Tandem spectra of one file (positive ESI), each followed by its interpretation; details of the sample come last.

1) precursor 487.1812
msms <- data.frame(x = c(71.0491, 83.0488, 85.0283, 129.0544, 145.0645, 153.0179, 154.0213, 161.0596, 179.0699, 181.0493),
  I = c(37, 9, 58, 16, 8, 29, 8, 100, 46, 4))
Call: Tentative composition C22H31O12+. RT = 8.0 min.
Peak assignments: 179.0699 = C10H11O3+ | 161.0596 = C10H9O2+ | 153.0179 = C7H5O4+ | 145.0645 = C10H9O+ | 129.0544 = C6H9O3+ | 85.0283 = C4H5O2+ | 83.0488 = C5H7O+ | 71.0491 = C4H7O+

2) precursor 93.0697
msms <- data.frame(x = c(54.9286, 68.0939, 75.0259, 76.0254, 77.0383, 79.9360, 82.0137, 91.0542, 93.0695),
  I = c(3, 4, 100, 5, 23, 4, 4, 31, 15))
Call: Ion formula C7H9+; adduct and structure open. Much of the strong signal is not assigned to this ion. RT = 8.0 min

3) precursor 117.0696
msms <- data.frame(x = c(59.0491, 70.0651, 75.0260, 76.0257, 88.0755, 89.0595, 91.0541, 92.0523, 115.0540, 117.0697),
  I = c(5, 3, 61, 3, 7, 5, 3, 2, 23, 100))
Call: Ion formula C9H9+; adduct and structure open. A better scan would help confirm this. RT = 8.0 min

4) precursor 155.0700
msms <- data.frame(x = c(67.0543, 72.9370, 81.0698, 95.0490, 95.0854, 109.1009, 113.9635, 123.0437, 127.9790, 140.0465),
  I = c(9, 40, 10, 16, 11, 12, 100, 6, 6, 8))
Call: C8H11O3+; most likely C8H10O3 as [M+H]+. No structure assigned. Much of the strong signal is not assigned to this ion. RT = 8.0 min

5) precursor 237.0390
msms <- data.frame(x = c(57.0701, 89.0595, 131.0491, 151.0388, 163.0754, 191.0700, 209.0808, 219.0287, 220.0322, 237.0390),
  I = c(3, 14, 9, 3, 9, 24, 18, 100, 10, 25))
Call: Tentative composition C11H9O6+. RT = 8.1 min.
Peak assignments: 237.0390 = C11H9O6+ precursor | 219.0287 = C11H7O5+ (loss of H2O) | 131.0491 = C9H7O+
Structure candidates for C11H8O6 [M+H]+, most likely first: Penicipyran C, Cc1c(O)cc2cc(C(=O)O)oc(=O)c2c1O (0.04) | 7-hydroxy-6-methoxy-2-oxochromene-3-carboxylic acid, COc1cc2cc(C(=O)O)c(=O)oc2cc1O (0.04) | 7-hydroxy-3-methoxy-2-oxo-2h-chromene-6-carboxylic acid, COc1cc2cc(C(=O)O)c(O)cc2oc1=O (0.04) | not listed (0.88)

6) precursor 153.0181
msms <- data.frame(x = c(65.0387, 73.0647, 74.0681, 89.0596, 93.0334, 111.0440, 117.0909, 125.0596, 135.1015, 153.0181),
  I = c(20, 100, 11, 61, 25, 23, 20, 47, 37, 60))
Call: Tentative composition C7H5O4+. Much of the strong signal is not assigned to this ion. RT = 8.1 min

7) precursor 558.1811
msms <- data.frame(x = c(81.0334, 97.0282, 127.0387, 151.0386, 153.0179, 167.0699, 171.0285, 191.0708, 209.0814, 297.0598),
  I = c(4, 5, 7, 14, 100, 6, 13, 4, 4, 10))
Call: Tentatively GG-DMC, COc1cc(C2OC3C(OC2CO)OC(COC(=O)c2cc(O)c(O)c(O)c2)C(O)C3O)cc(OC)c1O or a related isomer (C24H28O14, [M+NH4]+). RT = 8.2 min.
Peak assignments: 297.0598 = C13H13O8+ | 209.0814 = C11H13O4+ | 171.0285 = C7H7O5+ | 167.0699 = C9H11O3+ | 153.0179 = C7H5O4+ | 151.0386 = C8H7O3+ | 127.0387 = C6H7O3+ | 97.0282 = C5H5O2+ | 81.0334 = C5H5O+
Structure candidates for C24H28O14 [M+NH4]+, most likely first: GG-DMC, COc1cc(C2OC3C(OC2CO)OC(COC(=O)c2cc(O)c(O)c(O)c2)C(O)C3O)cc(OC)c1O (0.40) | not listed (0.60)

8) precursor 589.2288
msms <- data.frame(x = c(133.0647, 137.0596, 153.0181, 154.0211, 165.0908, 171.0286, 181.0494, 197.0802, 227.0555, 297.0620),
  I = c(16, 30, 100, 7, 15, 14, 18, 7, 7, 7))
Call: By mass alone: 171.0286 C7H7O5+, 165.0908 C10H13O2+, 137.0596 C8H9O2+. RT = 8.2 min

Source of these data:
The study covers: Aspergillaceae sp., Meruliaceae sp.
Mass spectrometer: Q Exactive Plus
Material: unwetted wood shavings
Extract: 50/50 methanol/water
Title: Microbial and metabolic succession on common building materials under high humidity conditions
Tags: metabolomics, built environment, wood
